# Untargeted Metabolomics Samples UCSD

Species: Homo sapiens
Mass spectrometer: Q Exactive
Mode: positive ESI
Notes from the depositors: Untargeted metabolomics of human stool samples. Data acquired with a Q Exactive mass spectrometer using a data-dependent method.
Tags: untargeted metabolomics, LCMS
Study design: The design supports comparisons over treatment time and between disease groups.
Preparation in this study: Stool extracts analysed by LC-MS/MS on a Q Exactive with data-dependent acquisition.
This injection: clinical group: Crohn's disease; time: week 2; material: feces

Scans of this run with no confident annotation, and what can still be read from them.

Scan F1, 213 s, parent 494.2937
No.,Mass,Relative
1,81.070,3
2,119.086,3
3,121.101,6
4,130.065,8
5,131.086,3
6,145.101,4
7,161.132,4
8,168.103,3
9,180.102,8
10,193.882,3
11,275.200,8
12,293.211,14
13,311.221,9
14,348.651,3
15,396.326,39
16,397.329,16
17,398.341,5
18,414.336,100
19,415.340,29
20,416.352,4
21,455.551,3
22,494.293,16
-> Ion C27H44NO5S+, likely [M+H]+ of C27H43NO5S; structure open. (p = 0.78).
Peaks:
- 121.101: C9H13+
- 130.065: C9H8N+
- 180.102: C10H14NO2+
- 275.200: C18H27O2+
- 293.211: C18H29O3+
- 311.221: C18H31O4+
- 396.326: C27H42NO+ (H2O4S lost)
- 398.341: C27H44NO+ (O4S lost)
- 414.336: C27H44NO2+ (SO3 lost)
- 494.293: C27H44NO5S+ (precursor)

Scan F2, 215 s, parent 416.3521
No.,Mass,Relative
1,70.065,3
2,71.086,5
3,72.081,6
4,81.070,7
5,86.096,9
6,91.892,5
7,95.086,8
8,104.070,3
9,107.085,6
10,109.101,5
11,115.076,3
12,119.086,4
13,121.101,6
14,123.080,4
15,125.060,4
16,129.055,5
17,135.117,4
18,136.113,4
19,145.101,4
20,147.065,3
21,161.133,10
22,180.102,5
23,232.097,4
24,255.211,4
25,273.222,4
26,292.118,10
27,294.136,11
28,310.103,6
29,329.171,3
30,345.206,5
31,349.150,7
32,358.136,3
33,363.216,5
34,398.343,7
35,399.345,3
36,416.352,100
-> Ion formula probably C27H46NO2+. Class: Steroids and steroid derivatives. (p = 0.84).
Peaks:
- 70.065: C4H8N+
- 71.086: C5H11+
- 72.081: C4H10N+
- 81.070: C6H9+
- 86.096: C5H12N+
- 95.086: C7H11+
- 104.070: C4H10NO2+
- 107.085: C8H11+
- 109.101: C8H13+
- 115.076: C6H11O2+
- 119.086: C9H11+
- 121.101: C9H13+
- 123.080: C8H11O+
- 125.060: C7H9O2+
- 135.117: C10H15+
- 136.113: C9H14N+
- 145.101: C11H13+
- 161.133: C12H17+
- 180.102: C10H14NO2+
- 255.211: C19H27+
- 273.222: C19H29O+
- 398.343: C27H44NO+ (H2O lost)
- 416.352: C27H46NO2+ (precursor)

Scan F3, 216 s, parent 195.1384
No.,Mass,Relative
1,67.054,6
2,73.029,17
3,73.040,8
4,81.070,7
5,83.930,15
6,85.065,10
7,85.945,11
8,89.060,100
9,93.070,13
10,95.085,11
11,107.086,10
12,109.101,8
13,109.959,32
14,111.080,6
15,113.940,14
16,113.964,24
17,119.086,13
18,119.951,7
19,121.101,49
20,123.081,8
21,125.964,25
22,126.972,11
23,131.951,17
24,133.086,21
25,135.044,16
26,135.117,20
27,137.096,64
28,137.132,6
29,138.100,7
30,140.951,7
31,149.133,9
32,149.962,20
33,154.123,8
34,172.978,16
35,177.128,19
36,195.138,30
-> Ion C12H19O2+, likely [M+H]+ of C12H18O2; structure open. (p = 0.90).
Peaks:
- 67.054: C5H7+
- 73.029: C3H5O2+
- 81.070: C6H9+
- 85.065: C5H9O+
- 93.070: C7H9+
- 95.085: C7H11+
- 107.086: C8H11+ (C4H8O2 lost)
- 109.101: C8H13+ (C4H6O2 lost)
- 111.080: C7H11O+ (C5H8O lost)
- 119.086: C9H11+ (C3H8O2 lost)
- 121.101: C9H13+ (C3H6O2 lost)
- 123.081: C8H11O+ (C4H8O lost)
- 135.117: C10H15+ (C2H4O2 lost)
- 137.096: C9H13O+ (C3H6O lost)
- 137.132: C10H17+ (C2H2O2 lost)
- 149.133: C11H17+ (CH2O2 lost)
- 177.128: C12H17O+ (H2O lost)
- 195.138: C12H19O2+ (precursor)

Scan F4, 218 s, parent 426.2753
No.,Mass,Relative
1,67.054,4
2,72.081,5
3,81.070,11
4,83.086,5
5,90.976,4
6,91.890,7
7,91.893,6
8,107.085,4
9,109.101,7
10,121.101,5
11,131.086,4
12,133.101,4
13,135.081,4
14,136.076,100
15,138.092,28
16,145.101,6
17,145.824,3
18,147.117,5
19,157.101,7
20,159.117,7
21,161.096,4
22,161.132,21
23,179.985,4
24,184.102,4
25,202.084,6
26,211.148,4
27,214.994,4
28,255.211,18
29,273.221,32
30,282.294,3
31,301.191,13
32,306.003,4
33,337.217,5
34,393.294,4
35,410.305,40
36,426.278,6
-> Low-mass fragments fit 161.132 C12H17+, 159.117 C12H15+, 157.101 C12H13+, 145.101 C11H13+, 138.092 C8H12NO+, 136.076 C8H10NO+, 121.101 C9H13+, 109.101 C8H13+, 81.070 C6H9+, 72.081 C4H10N+. Possible markers: 136.076 (tyrosine immonium).

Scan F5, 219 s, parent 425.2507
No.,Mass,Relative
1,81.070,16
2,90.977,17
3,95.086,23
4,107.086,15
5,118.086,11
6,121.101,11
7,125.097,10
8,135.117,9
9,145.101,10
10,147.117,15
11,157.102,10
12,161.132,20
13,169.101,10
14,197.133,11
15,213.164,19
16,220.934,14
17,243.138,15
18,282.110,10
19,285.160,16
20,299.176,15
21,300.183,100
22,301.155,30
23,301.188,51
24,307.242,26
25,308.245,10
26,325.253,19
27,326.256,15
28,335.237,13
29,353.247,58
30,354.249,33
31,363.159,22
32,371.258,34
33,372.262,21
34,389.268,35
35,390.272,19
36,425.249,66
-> Ion formula probably C21H38NaO7+. This ion alone may not settle the call. Some main peaks are unassigned, so the spectrum may be mixed.

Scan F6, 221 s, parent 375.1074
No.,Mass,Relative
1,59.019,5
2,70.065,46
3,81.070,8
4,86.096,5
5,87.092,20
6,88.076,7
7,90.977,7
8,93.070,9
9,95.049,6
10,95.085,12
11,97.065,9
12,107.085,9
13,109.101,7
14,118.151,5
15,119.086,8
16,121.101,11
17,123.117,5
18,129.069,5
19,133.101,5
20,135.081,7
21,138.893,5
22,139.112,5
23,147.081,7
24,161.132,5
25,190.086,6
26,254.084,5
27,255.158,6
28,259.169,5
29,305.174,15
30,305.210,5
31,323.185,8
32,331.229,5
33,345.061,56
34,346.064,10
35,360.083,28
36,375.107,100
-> Low-mass fragments fit 161.132 C12H17+, 139.112 C9H15O+, 135.081 C9H11O+, 133.101 C10H13+, 129.069 C10H9+, 123.117 C9H15+, 121.101 C9H13+, 119.086 C9H11+, 109.101 C8H13+, 107.085 C8H11+, 97.065 C6H9O+, 95.085 C7H11+, 95.049 C6H7O+, 93.070 C7H9+, 88.076 C4H10NO+, 87.092 C4H11N2+, 86.096 C5H12N+, 81.070 C6H9+, 70.065 C4H8N+. Possible markers: 70.065 (proline immonium). Ranked ion formulas (unconfirmed): C19H24BrN2O+ (79% of fragment height).

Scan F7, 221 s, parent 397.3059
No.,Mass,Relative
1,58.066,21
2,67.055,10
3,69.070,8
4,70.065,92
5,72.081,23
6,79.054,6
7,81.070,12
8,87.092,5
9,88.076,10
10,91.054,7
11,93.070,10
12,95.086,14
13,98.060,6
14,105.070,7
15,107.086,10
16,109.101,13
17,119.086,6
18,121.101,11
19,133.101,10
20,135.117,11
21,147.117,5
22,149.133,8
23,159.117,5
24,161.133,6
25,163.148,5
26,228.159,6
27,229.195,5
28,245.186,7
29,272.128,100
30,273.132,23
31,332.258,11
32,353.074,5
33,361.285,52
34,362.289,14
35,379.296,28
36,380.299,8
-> Ion C22H41N2O4+, likely [M+H]+ of C22H40N2O4; structure open. (p = 0.73).
Peaks:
- 58.066: C3H8N+
- 67.055: C5H7+
- 69.070: C5H9+
- 70.065: C4H8N+
- 72.081: C4H10N+
- 79.054: C6H7+
- 81.070: C6H9+
- 87.092: C4H11N2+
- 88.076: C4H10NO+
- 91.054: C7H7+
- 93.070: C7H9+
- 95.086: C7H11+
- 98.060: C5H8NO+
- 105.070: C8H9+
- 107.086: C8H11+
- 109.101: C8H13+
- 119.086: C9H11+
- 121.101: C9H13+
- 133.101: C10H13+
- 135.117: C10H15+
- 147.117: C11H15+
- 149.133: C11H17+
- 159.117: C12H15+
- 161.133: C12H17+
- 163.148: C12H19+
- 228.159: C12H22NO3+
- 245.186: C12H25N2O3+
- 332.258: C21H34NO2+ (CH7NO2 lost)
- 361.285: C22H37N2O2+ (2 H2O lost)
- 379.296: C22H39N2O3+ (H2O lost)

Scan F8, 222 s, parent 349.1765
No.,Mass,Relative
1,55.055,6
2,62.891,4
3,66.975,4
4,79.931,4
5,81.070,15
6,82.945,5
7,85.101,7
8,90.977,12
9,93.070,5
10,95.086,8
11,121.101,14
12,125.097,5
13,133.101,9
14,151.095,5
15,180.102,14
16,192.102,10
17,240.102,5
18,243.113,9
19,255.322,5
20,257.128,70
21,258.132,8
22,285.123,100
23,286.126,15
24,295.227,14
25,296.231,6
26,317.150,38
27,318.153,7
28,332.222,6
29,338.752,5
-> Ion formula probably C18H25N2O5+. (p = 0.50).
Peaks:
- 55.055: C4H7+
- 81.070: C6H9+
- 85.101: C6H13+
- 93.070: C7H9+
- 95.086: C7H11+
- 121.101: C9H13+
- 125.097: C8H13O+
- 133.101: C10H13+
- 180.102: C10H14NO2+
- 192.102: C11H14NO2+
- 240.102: C15H14NO2+
- 243.113: C14H15N2O2+
- 257.128: C15H17N2O2+ (C3H8O3 lost)
- 285.123: C16H17N2O3+ (C2H8O2 lost)
- 317.150: C17H21N2O4+ (CH4O lost)

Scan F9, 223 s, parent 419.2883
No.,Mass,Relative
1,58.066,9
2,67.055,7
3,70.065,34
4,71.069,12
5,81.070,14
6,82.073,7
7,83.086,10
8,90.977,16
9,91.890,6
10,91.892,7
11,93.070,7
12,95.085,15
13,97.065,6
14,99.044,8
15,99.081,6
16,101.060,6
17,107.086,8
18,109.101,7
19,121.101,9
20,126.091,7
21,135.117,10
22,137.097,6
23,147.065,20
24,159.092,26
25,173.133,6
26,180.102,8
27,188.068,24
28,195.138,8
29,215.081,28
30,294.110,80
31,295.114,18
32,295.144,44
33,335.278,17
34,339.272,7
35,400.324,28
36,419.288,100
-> Ion formula probably C22H40N2NaO4+. This ion alone may not settle the call.

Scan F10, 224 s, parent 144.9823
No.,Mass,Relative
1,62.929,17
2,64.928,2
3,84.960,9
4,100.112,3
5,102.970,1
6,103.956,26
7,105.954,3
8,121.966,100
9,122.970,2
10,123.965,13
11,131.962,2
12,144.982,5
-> Likely inorganic or metal-containing ion. (p = 0.80)

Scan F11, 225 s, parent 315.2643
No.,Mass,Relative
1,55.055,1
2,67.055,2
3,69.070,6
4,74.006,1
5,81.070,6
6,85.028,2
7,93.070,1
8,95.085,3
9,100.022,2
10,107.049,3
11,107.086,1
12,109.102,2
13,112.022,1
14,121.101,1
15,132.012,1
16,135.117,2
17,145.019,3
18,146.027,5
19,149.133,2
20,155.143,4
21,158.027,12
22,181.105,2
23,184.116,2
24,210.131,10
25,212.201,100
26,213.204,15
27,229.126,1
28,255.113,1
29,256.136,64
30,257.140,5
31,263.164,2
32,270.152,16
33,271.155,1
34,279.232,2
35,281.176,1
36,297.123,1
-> Tentatively 2-[3-(decanoylamino)propyl-dimethylazaniumyl]acetate, CCCCCCCCCC(=O)NCCC[N+](C)(C)CC(=O)[O-] (C17H34N2O3, [M+H]+). Some main peaks are unassigned, so the spectrum may be mixed.

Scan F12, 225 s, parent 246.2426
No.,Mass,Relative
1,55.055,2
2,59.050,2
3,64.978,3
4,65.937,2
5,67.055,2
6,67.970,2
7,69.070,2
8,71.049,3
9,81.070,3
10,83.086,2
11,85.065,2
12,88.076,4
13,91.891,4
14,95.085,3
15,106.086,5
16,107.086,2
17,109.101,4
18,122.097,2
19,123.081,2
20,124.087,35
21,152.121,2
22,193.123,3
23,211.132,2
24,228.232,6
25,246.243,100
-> The ion is C14H32NO2+.

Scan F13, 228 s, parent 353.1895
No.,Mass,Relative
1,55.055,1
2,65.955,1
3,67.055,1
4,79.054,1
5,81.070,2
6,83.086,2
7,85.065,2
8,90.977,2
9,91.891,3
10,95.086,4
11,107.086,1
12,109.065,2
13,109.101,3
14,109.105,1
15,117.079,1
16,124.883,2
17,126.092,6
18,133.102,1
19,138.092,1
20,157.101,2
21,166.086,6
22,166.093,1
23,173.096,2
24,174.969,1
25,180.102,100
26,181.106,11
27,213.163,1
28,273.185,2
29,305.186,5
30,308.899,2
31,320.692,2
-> Low-mass fragments fit 126.092 C7H12NO+. Ranked ion formulas (unconfirmed): C18H29N2O3S+ (73% of fragment height).

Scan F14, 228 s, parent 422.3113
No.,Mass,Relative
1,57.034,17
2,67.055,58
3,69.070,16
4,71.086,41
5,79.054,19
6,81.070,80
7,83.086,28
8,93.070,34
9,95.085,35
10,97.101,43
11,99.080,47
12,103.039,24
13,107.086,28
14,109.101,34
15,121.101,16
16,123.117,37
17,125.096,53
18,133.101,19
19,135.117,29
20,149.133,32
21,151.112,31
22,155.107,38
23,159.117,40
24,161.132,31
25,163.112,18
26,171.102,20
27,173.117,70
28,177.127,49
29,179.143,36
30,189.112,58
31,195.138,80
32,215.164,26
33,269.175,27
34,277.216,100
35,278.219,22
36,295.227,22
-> Probably MG 18:1;O3, C21H40O7, as [M+NH4]+. (p = 0.84).
Peaks:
- 57.034: C3H5O+
- 67.055: C5H7+
- 69.070: C5H9+
- 71.086: C5H11+
- 79.054: C6H7+
- 81.070: C6H9+
- 83.086: C6H11+
- 93.070: C7H9+
- 95.085: C7H11+
- 97.101: C7H13+
- 99.080: C6H11O+
- 103.039: C4H7O3+
- 107.086: C8H11+
- 109.101: C8H13+
- 121.101: C9H13+
- 123.117: C9H15+
- 125.096: C8H13O+
- 133.101: C10H13+
- 135.117: C10H15+
- 149.133: C11H17+
- 151.112: C10H15O+
- 155.107: C9H15O2+
- 159.117: C12H15+
- 161.132: C12H17+
- 163.112: C11H15O+
- 171.102: C9H15O3+
- 173.117: C9H17O3+
- 177.127: C12H17O+
- 179.143: C12H19O+
- 189.112: C9H17O4+
- 195.138: C12H19O2+
- 215.164: C12H23O3+
- 277.216: C18H29O2+
- 295.227: C18H31O3+

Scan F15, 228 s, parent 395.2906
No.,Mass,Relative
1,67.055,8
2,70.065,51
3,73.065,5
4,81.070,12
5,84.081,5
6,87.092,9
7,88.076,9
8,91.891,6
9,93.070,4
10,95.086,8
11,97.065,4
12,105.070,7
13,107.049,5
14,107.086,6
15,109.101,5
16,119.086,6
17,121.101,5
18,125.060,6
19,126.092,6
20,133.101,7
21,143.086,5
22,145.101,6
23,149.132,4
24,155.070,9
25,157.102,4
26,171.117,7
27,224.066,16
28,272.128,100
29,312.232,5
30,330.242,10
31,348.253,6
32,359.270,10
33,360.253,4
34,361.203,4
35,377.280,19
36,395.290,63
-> The ion is C22H39N2O4+. This scan alone may not settle the call.

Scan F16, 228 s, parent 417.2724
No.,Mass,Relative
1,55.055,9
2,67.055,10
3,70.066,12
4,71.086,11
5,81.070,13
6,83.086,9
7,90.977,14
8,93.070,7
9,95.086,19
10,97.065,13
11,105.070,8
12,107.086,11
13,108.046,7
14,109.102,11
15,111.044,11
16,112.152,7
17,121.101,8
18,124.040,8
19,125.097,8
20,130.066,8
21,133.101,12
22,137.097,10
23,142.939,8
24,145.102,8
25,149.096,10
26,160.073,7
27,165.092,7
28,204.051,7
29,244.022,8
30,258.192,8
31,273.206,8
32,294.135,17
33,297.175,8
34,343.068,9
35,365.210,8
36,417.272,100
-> Ion C22H38N2NaO4+, likely [M+Na]+ of C22H38N2O4; structure open. This ion alone may not settle the call. (p = 0.75).
Peaks:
- 55.055: C4H7+
- 67.055: C5H7+
- 70.066: C4H8N+
- 71.086: C5H11+
- 81.070: C6H9+
- 83.086: C6H11+
- 93.070: C7H9+
- 95.086: C7H11+
- 97.065: C6H9O+
- 105.070: C8H9+
- 107.086: C8H11+
- 109.102: C8H13+
- 111.044: C6H7O2+
- 121.101: C9H13+
- 124.040: C6H6NO2+
- 125.097: C8H13O+
- 130.066: C9H8N+
- 133.101: C10H13+
- 137.097: C9H13O+
- 145.102: C11H13+
- 149.096: C10H13O+
- 160.073: C8H11NNaO+
- 165.092: C10H13O2+
- 204.051: C8H9N2NaO3+•
- 273.206: C15H29O4+
- 417.272: C22H38N2NaO4+ (precursor)
